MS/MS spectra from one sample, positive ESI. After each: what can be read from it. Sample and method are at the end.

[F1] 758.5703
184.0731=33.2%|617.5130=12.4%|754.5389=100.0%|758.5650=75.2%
The ion is C42H81NO8P+. RT 5.3 min.

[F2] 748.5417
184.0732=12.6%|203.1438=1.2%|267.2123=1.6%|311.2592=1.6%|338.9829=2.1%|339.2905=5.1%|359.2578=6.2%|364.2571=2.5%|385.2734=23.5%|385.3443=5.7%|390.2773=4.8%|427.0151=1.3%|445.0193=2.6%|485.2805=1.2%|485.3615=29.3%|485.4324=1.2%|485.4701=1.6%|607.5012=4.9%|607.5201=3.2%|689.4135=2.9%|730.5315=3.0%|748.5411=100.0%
Mass differences fit H2O to 730.5315, C2H8NO4P to 607.5201. RT 5.1 min.

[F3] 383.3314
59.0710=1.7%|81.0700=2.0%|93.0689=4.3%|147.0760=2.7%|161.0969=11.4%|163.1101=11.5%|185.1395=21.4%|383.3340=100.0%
Fragments with one fitting formula: 147.0760 C5H11N2O3+, 81.0700 C6H9+. RT 5.4 min.

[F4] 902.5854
339.2899=4.0% C21H39O3+|616.1757=54.6%|625.5208=100.0% C41H69O4+|810.2068=32.9%|810.5278=35.1%|885.5487=5.6%|902.5772=4.6%
Tentative composition C49H86NNaO10P+. Another ion of the same compound would help confirm this. RT 5.4 min.

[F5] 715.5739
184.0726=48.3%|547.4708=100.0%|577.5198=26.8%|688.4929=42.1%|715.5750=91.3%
Tentative composition C40H80N2O6P+. A better scan would help confirm this. RT 5.7 min.

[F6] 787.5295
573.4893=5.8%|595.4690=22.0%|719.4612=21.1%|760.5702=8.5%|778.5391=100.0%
Tentative composition C42H77NO10P+. What was isolated is the M+1 isotope of that ion. RT 5.8 min.

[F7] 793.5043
184.0750=3.9%|335.2583=7.3% C21H35O3+|337.2741=73.6% C21H37O3+|339.2913=11.1% C21H39O3+|457.2324=23.5%|621.3123=3.8%|647.5036=4.3%|679.3640=13.5%|753.5059=14.0%|770.5639=5.7%|771.5184=13.4%|788.5472=37.7%|788.6103=13.0%|793.4994=100.0% precursor
Tentative composition C42H75NaO10P+. RT 4.8 min.

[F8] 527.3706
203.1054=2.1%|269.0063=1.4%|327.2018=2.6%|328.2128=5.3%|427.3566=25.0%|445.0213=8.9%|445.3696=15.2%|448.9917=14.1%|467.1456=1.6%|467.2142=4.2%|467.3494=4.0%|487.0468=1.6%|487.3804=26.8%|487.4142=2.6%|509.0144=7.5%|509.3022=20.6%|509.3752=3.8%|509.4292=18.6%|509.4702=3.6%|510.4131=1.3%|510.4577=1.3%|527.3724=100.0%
Tentative composition C31H52NaO5+. Another ion of the same compound would help confirm this. RT 4.8 min.

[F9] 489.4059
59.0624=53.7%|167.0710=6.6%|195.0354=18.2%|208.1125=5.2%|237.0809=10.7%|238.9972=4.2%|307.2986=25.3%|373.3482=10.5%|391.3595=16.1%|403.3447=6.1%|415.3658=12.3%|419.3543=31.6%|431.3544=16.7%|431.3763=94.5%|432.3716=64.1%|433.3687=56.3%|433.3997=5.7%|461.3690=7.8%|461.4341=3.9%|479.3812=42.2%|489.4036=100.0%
Candidate ion formulas, none certain: C30H53N2O3+ (62% of fragment height). RT 5.5 min.

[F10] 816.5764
184.0729=15.1% C5H15NO4P+|772.5504=6.6% C42H79NO9P+|780.5526=5.4% C44H79NO8P+|798.5665=33.9% C44H81NO9P+|816.5773=100.0% precursor
Tentative composition C44H83NO10P+. Another ion of the same compound would help confirm this. RT 4.6 min.

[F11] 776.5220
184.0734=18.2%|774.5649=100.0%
Tentative composition C44H75NO8P+. Much of the strong signal is not assigned to this ion. RT 5.1 min.

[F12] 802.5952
146.9803=4.8%|184.0726=16.2% C5H15NO4P+|577.5206=4.6% C37H69O4+|578.5257=7.1% C33H73NO4P+|579.5256=24.1%|597.4880=9.2%|619.4696=100.0% C34H68O7P+|621.4852=4.3%|622.4927=9.9%|623.4950=59.1%|743.4638=96.0%|756.5555=6.9% C42H79NO8P+|757.5583=4.7%|764.5197=70.7%|800.0040=4.1%
Likely the lipid PC 36:2;O (C44H84NO9P, [M+H]+). RT 5.7 min.

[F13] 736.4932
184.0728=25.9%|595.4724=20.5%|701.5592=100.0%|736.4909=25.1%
Tentative composition C41H71NO8P+. Much of the strong signal is not assigned to this ion. RT 5.4 min.

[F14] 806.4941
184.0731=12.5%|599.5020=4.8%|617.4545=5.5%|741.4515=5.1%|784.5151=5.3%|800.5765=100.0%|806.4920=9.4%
The ion is C42H74NNaO10P+. Another ion of the same compound would help confirm this. Much of the strong signal is not assigned to this ion. RT 5.3 min.

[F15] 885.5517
184.0722=5.2%|339.2899=10.2% C21H39O3+|575.5029=20.9% C37H67O4+|616.1757=5.3%|618.1874=4.9%|625.5173=100.0%|626.5129=4.5%|627.5242=16.3%|754.5379=20.3%|793.4756=4.2%|812.2084=4.9%|812.5383=12.2%|812.5885=4.7%|834.5905=4.8%|852.2452=8.8%|852.5494=70.4%|885.5527=39.4% precursor
Ion C47H82O13P+, likely [M+H]+ of C47H81O13P; structure open. Class: Glycerophospholipids. RT 5.4 min.

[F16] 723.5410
540.4744=19.1% C34H63NNaO2+|601.5177=34.6%|664.4670=25.8% C36H68NNaO6P+|723.5411=100.0% precursor
The ion is C39H77N2NaO6P+. Class: Sphingolipids. RT 5.3 min.

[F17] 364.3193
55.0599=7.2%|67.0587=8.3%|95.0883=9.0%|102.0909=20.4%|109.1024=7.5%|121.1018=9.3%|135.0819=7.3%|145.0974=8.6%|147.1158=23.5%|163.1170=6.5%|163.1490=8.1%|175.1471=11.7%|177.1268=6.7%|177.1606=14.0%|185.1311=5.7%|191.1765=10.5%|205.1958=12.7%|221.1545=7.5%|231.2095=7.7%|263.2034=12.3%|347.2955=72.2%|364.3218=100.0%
Fragments with one fitting formula: 163.1490 C12H19+, 121.1018 C9H13+. RT 4.8 min.

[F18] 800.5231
184.0728=37.3% C5H15NO4P+|313.2749=7.8% C19H37O3+|599.5040=100.0% C39H67O4+|617.4556=14.9%|641.5175=7.9%|741.4498=14.6% C43H66O8P+|758.5696=5.8%|782.5419=7.4%|784.5169=90.3%
Tentative composition C46H75NO8P+. Class: Glycerophospholipids. RT 5.3 min.

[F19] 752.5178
184.0733=34.3% C5H15NO4P+|355.0720=1.8%|623.5094=5.0%|623.5844=5.7%|702.2265=2.0%|702.3605=2.5%|702.5100=29.1% C38H73NO8P+|752.5237=100.0% precursor
Tentative composition C42H75NO8P+. A better scan would help confirm this. RT 4.9 min.

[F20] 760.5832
184.0732=15.5% C5H15NO4P+|575.5045=100.0% C37H67O4+|578.4362=5.7%|608.4656=9.4% C32H67NO7P+|619.4768=9.3%|649.5222=8.3%|755.5411=19.6%|760.5817=48.1% precursor
Likely the lipid PC 34:1 (C42H82NO8P, [M+H]+). RT 5.2 min.

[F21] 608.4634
184.0734=16.2% C5H15NO4P+|337.2736=7.9%|575.5029=49.5%|578.4342=100.0%|590.4557=5.8% C32H65NO6P+|608.4654=87.1% precursor
Ion C32H67NO7P+, likely [M+H]+ of C32H66NO7P; structure open. Class: Glycerophospholipids. A better scan would help confirm this. RT 5.2 min.

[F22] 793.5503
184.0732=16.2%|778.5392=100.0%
Tentative composition C44H78N2O8P+. RT 5.3 min.

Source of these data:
Organism: Rattus norvegicus
Preparation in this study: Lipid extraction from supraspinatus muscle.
Health: rotator cuff tear
Material: supraspinatus muscle
Time: 30 days after surgery
Setting: left shoulder
Dataset: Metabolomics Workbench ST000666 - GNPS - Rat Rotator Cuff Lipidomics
